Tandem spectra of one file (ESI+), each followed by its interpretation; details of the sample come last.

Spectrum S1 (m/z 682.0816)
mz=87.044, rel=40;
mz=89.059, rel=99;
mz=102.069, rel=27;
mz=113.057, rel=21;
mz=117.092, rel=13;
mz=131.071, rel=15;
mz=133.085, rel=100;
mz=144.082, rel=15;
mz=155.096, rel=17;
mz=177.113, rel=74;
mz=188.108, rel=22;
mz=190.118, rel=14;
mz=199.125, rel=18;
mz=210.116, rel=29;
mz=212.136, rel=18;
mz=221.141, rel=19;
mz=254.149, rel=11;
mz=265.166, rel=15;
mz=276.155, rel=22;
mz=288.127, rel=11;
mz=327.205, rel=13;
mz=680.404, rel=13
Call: Fragments with one fitting formula: 131.071 C6H11O3+, 89.059 C4H9O2+, 87.044 C4H7O2+. Commonly read as 89.059 (polyethylene glycol unit), though other structures fit. Retention 4.0 min.

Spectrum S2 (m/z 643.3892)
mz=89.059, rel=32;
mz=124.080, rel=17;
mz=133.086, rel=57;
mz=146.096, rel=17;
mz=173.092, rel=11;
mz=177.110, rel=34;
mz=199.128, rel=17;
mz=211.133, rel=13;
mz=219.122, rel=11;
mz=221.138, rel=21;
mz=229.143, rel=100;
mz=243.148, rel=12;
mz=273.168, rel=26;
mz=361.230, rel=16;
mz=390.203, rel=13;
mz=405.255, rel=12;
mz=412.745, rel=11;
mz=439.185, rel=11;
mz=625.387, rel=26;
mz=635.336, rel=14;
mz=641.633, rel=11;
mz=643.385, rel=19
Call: Best ion formula, uncertain: C30H59O14+. A better scan would help confirm this. Estimated probability 0.78. Retention 4.1 min.
Peaks:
643.385 = C30H59O14+ (precursor)
273.168 = C14H25O5+
229.143 = C12H21O4+
221.138 = C10H21O5+
219.122 = C10H19O5+
211.133 = C12H19O3+
89.059 = C4H9O2+

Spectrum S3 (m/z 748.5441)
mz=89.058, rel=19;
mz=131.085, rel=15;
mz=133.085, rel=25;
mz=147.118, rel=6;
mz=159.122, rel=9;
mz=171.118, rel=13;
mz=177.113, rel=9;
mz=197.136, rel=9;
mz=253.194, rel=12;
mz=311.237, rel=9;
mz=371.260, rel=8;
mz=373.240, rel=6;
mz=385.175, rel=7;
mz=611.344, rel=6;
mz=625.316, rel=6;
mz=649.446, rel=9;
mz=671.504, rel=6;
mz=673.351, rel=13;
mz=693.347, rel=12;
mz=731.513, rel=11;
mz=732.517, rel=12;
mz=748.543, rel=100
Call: Best ion formula, uncertain: C36H78NO14+. A better scan would help confirm this. Retention 5.8 min.

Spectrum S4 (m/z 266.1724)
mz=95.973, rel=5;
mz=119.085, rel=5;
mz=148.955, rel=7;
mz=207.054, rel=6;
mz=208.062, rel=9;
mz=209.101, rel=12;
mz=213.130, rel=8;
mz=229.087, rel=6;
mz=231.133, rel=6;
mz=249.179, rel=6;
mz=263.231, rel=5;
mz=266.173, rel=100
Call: Ion formula C13H25NNaO3+; adduct and structure open. Another ion of the same compound would help confirm this. Retention 4.1 min.

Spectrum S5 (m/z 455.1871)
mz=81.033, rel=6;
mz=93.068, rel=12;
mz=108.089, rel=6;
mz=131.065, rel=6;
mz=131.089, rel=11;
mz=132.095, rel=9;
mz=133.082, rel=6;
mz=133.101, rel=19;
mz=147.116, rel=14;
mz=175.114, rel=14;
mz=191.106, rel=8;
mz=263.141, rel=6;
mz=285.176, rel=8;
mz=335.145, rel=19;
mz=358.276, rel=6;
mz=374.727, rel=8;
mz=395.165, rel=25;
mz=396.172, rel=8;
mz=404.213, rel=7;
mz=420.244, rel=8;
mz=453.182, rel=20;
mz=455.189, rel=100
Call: Mass differences fit C2H4O2 to 395.165. Fragments with one fitting formula: 147.116 C11H15+. Retention 4.3 min.

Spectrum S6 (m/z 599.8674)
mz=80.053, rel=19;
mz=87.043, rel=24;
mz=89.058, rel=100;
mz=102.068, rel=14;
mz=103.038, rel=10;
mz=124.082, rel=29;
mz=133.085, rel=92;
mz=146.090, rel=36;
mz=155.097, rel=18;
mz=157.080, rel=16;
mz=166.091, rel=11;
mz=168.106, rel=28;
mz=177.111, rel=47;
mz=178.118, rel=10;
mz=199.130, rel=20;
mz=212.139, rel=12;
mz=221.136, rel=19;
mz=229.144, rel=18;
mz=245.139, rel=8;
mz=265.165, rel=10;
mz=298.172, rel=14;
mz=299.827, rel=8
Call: Fragments with one fitting formula: 103.038 C4H7O3+, 87.043 C4H7O2+. Retention 4.1 min.

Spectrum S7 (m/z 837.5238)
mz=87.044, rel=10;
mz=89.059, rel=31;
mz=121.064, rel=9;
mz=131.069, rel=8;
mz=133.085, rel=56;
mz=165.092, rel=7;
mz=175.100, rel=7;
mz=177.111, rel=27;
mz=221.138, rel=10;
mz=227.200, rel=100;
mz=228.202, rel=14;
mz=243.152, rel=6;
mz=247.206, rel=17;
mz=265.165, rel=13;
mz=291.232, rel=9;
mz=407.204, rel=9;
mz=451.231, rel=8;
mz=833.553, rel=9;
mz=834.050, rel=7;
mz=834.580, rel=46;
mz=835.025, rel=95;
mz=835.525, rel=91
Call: Fragments with one fitting formula: 89.059 C4H9O2+, 87.044 C4H7O2+. Commonly read as 89.059 (polyethylene glycol unit), though other structures fit. Retention 6.2 min.

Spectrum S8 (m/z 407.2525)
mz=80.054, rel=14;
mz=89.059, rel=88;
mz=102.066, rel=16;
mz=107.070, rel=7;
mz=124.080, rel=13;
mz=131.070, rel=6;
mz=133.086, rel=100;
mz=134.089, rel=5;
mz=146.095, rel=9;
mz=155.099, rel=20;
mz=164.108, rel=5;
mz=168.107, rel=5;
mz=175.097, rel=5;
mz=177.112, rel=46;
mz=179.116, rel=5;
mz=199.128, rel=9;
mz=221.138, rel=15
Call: Fragments with one fitting formula: 107.070 C4H11O3+, 89.059 C4H9O2+. Commonly read as 89.059 (polyethylene glycol unit), though other structures fit. Retention 3.3 min.

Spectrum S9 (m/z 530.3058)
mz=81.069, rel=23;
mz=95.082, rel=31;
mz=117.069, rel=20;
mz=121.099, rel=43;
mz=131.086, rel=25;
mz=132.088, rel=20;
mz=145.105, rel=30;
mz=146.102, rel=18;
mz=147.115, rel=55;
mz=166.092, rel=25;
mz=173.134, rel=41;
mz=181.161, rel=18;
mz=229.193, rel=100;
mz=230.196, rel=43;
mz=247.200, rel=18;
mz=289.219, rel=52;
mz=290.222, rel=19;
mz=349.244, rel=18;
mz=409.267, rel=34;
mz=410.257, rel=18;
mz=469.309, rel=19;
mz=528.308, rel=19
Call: Fragments with one fitting formula: 131.086 C10H11+, 117.069 C9H9+, 81.069 C6H9+. Retention 5.9 min.

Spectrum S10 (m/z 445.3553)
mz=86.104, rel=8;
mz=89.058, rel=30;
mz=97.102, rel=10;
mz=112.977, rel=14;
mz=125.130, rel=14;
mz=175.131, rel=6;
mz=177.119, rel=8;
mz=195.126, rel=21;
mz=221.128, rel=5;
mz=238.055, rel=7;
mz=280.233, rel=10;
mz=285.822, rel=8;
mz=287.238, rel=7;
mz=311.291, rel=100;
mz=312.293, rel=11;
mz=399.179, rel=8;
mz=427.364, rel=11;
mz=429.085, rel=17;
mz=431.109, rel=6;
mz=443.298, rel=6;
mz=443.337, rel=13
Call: Best ion formula, uncertain: C25H49O6+. A better scan would help confirm this. Some main peaks are unassigned, so the spectrum may be mixed. Retention 8.5 min.

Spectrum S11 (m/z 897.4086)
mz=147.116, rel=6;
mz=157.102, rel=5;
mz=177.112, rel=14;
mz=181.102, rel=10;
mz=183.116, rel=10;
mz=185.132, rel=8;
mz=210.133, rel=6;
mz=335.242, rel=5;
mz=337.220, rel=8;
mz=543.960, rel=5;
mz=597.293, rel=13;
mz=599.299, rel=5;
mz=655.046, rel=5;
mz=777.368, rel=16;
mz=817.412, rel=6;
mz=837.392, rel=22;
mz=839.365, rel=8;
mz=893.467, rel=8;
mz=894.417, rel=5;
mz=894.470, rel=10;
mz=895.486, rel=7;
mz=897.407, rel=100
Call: Best ion formula, uncertain: C42H66NaO19+. Estimated probability 0.64. Retention 5.8 min.
Peaks:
897.407 = C42H66NaO19+ (precursor)
837.392 = C42H61O17+
599.299 = C28H48NaO12+
337.220 = C16H33O7+
335.242 = C17H35O6+
185.132 = C14H17+
183.116 = C14H15+
181.102 = C14H13+
147.116 = C11H15+

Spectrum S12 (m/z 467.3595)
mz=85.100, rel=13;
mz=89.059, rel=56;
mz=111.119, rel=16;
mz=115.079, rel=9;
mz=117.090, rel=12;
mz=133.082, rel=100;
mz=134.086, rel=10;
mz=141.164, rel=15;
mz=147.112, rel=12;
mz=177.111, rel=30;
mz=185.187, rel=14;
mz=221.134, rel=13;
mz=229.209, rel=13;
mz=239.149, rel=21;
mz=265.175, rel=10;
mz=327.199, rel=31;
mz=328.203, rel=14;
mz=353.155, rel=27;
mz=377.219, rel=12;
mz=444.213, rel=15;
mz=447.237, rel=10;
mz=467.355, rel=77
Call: Best ion formula, uncertain: C24H51O8+. Retention 5.9 min.

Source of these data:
Species: Homo sapiens
Mass spectrometer: maXis
Preparation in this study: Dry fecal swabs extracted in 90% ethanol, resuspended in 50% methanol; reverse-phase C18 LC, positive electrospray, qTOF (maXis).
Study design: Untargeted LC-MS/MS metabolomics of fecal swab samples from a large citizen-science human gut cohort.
Clinical group: unhealthy (not otherwise specified)
Material: feces
Extract: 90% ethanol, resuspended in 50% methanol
Dataset: AmericanGut3K dataset
MassIVE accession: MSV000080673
